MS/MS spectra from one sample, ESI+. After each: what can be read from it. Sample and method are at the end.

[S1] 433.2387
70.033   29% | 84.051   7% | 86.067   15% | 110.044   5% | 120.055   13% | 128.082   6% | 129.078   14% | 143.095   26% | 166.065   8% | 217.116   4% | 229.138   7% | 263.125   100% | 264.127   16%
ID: Small ions: 128.082 C5H10N3O+, 120.055 C6H6N3+. Elutes at 187 s.

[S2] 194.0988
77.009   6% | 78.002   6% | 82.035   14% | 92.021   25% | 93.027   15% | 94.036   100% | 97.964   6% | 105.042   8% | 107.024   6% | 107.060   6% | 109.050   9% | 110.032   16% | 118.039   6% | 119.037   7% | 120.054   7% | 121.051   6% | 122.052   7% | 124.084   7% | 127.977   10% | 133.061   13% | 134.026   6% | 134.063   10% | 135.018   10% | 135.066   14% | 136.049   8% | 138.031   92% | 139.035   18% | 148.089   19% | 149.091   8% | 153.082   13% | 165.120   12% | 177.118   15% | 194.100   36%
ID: Unknown. Elutes at 200 s.

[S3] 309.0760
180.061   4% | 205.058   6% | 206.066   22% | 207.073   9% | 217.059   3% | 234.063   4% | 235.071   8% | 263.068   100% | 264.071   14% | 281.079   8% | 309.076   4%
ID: Best ion formula, uncertain: C18H13O5+. A better scan would help confirm this. Elutes at 208 s.

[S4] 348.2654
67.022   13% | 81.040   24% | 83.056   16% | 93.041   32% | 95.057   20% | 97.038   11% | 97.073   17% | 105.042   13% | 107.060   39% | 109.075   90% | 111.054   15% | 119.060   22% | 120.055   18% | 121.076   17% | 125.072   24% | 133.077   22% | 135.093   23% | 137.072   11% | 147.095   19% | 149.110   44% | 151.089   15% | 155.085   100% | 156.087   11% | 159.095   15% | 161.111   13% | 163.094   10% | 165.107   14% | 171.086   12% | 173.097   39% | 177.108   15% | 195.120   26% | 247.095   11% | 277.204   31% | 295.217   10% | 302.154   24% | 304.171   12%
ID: Small ions: 155.085 C12H11+, 125.072 C6H9N2O+, 121.076 C7H9N2+, 120.055 C6H6N3+, 119.060 C7H7N2+, 107.060 C6H7N2+. Elutes at 231 s.

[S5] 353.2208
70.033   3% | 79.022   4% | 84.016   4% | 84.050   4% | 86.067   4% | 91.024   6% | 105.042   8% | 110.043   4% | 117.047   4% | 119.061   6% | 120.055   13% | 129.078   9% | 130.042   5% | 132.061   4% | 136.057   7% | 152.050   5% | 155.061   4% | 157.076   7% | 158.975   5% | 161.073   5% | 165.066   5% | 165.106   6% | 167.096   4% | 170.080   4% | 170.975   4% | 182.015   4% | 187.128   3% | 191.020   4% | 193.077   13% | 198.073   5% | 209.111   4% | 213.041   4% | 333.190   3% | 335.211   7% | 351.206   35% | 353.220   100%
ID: Small ions: 157.076 C10H9N2+, 120.055 C6H6N3+. Elutes at 244 s.

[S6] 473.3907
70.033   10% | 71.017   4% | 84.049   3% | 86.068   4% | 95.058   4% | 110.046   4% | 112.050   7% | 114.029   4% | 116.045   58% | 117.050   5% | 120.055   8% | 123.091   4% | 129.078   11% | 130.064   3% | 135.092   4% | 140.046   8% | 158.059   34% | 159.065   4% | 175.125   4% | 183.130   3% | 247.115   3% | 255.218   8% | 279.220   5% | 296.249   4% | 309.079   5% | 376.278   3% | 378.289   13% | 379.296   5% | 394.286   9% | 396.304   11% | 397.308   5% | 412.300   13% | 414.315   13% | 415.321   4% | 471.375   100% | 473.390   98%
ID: Losses from the precursor: C3H9N to 414.315. Small ions: 120.055 C6H6N3+, 112.050 C4H6N3O+. Elutes at 244 s.

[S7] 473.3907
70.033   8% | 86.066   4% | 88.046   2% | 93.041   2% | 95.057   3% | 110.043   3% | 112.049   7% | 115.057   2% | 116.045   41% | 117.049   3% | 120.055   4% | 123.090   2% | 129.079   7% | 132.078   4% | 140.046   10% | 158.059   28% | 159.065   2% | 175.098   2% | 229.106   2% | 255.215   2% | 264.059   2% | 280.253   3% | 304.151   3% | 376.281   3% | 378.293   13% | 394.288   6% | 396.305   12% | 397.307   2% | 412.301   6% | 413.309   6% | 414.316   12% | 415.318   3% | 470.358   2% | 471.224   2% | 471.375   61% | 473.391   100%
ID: Losses from the precursor: C3H9N to 414.316. Small ions: 120.055 C6H6N3+. Elutes at 247 s.

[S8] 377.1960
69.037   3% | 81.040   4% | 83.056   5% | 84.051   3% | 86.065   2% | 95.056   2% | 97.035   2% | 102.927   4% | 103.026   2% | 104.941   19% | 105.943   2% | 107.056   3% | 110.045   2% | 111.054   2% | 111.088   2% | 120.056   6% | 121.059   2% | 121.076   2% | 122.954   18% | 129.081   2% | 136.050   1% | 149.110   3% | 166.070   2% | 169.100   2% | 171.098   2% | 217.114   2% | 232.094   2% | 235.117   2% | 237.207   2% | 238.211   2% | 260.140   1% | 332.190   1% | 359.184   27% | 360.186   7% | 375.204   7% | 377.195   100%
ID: Losses from the precursor: H2O to 359.184. Small ions: 121.076 C7H9N2+, 120.056 C6H6N3+. Elutes at 254 s.

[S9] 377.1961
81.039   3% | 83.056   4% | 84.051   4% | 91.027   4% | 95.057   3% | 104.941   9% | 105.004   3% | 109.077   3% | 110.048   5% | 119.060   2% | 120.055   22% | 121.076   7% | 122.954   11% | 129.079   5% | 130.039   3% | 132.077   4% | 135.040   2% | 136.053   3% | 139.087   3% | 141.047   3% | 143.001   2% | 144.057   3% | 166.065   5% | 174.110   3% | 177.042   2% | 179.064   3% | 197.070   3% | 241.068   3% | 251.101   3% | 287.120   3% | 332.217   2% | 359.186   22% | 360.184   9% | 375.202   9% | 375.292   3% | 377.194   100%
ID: Losses from the precursor: H2O to 359.186. Small ions: 139.087 C7H11N2O+, 121.076 C7H9N2+, 120.055 C6H6N3+, 119.060 C7H7N2+, 109.077 C6H9N2+. Elutes at 255 s.

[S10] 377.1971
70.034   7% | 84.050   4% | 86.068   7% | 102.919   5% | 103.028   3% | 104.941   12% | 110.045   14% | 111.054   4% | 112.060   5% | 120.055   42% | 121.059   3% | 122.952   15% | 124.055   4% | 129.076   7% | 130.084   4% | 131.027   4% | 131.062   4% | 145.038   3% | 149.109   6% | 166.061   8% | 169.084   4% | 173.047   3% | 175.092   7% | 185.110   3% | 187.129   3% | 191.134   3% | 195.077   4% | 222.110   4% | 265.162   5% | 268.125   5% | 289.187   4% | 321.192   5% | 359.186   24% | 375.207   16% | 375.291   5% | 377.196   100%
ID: Losses from the precursor: H2O to 359.186. Small ions: 120.055 C6H6N3+. Elutes at 257 s.

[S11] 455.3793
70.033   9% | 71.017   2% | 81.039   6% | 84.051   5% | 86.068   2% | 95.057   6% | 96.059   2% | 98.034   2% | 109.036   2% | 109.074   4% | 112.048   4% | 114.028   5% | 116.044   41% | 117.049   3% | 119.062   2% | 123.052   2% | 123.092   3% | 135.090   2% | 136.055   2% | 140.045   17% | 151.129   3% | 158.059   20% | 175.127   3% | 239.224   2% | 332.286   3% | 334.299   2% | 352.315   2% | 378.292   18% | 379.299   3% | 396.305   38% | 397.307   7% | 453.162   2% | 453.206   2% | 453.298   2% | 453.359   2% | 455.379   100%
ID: Losses from the precursor: C3H9N to 396.305. Small ions: 140.045 C5H6N3O2+, 123.092 C7H11N2+, 98.034 C3H4N3O+. Elutes at 287 s.

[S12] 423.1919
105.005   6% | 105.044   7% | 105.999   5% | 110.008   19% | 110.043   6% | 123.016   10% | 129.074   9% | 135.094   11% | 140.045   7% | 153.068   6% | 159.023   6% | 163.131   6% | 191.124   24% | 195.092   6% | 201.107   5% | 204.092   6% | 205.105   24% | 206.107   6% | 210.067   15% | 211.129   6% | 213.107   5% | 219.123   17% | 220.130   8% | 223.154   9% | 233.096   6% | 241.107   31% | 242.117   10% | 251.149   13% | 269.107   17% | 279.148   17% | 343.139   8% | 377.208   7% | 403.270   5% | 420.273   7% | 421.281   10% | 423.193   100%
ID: Small ions: 140.045 C5H6N3O2+. Elutes at 288 s.

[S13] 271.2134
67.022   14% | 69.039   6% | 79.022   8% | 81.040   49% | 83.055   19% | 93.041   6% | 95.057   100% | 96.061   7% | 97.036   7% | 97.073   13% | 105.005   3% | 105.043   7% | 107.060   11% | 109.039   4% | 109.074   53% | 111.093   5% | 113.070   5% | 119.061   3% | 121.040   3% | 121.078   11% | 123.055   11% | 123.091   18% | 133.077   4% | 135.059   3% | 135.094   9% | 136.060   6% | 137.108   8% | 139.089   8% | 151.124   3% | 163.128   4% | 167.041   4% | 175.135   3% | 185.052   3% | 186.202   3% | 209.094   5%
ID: Small ions: 137.108 C8H13N2+, 123.091 C7H11N2+, 113.070 C5H9N2O+, 107.060 C6H7N2+. Elutes at 293 s.

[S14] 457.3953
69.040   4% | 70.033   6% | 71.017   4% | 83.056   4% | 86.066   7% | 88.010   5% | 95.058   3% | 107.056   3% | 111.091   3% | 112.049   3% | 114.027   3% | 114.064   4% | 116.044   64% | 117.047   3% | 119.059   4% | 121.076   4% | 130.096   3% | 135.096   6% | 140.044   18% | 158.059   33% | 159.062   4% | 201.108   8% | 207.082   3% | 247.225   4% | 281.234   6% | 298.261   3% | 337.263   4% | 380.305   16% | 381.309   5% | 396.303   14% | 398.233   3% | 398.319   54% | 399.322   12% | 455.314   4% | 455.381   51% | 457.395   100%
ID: Losses from the precursor: C3H9N to 398.319. Small ions: 121.076 C7H9N2+. Elutes at 304 s.

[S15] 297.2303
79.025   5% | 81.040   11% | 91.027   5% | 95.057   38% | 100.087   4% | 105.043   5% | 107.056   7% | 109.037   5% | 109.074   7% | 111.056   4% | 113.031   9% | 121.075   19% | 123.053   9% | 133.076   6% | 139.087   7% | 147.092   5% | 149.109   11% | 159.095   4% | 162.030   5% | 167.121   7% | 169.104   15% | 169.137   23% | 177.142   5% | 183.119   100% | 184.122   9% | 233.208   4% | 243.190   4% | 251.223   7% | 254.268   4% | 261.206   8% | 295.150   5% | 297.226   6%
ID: Small ions: 139.087 C7H11N2O+, 133.076 C8H9N2+. Elutes at 322 s.

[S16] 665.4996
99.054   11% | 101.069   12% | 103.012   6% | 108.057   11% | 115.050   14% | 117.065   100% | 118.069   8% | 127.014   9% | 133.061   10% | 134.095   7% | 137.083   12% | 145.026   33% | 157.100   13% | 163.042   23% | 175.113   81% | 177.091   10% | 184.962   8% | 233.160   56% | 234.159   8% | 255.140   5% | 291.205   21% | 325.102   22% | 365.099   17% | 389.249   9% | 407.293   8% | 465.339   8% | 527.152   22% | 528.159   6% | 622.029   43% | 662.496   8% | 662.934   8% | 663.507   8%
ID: Small ions: 117.065 C4H9N2O2+, 115.050 C4H7N2O2+. Elutes at 385 s.

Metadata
Instrument: impact HD
Preparation in this study: Culture on ISP2 agar 4 days, extracted with 50% MeOH/water, freeze-dried and resuspended; UltiMate 3000 UPLC, Kinetex 1.7 um C18 column, Bruker Maxis Impact Q-TOF, ESI positive.
Study design: Amycolatopsis sp. AA4 was grown on ISP2 agar and extracted to profile its metabolites by LC-MS/MS. Culture extracts are run alongside uninoculated medium controls, analysis blanks and pooled QC samples.
Method: C18 reversed phase, positive ESI, Q-TOF (impact HD)
Run type: medium control
Medium: ISP2 agar
Extract: 50% methanol in water
Data set: Amycolatopsis sp AA4 - small dataset
